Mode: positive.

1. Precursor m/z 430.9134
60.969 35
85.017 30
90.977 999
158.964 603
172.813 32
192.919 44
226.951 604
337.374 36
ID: Probably not a sample metabolite as such: salt cluster ion, C6H6O12Na7+. Confidence 0.84. Elutes at 9.1 min.

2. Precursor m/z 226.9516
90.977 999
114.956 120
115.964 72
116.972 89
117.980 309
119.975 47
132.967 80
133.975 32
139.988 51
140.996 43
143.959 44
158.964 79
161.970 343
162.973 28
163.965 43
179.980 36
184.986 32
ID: Likely inorganic or metal-containing ion. Confidence 0.80. Elutes at 9.1 min.

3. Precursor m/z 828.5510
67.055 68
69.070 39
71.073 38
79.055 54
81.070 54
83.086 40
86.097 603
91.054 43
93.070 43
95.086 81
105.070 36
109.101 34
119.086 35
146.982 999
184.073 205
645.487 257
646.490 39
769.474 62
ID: Likely formula C46H80NO8P ([M+Na]+, ion C46H80NNaO8P+). Class: Glycerophospholipids. Confidence 0.84. Elutes at 9.1 min.
Peak formulas, by exact mass: m/z 67.055 C5H7+; m/z 79.055 C6H7+; m/z 81.070 C6H9+; m/z 86.097 C5H12N+; m/z 91.054 C7H7+; m/z 93.070 C7H9+; m/z 95.086 C7H11+; m/z 146.982 C2H5NaO4P+

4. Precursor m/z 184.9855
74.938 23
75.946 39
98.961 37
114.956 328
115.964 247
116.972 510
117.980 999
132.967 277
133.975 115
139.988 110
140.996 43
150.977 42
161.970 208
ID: Likely inorganic or metal-containing ion. Confidence 0.80. Elutes at 9.4 min.

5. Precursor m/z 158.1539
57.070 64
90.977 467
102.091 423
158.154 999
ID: Likely formula C9H19NO ([M+H]+, ion C9H20NO+). Confidence 0.99. Elutes at 9.5 min.
Peak formulas, by exact mass: m/z 57.070 C4H9+; m/z 102.091 C5H12NO+ (loss of C4H8); m/z 158.154 precursor

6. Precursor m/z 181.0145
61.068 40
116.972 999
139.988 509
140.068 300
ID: Likely inorganic or metal-containing ion. This scan alone may not settle the call. Confidence 0.78. Elutes at 9.2 min.
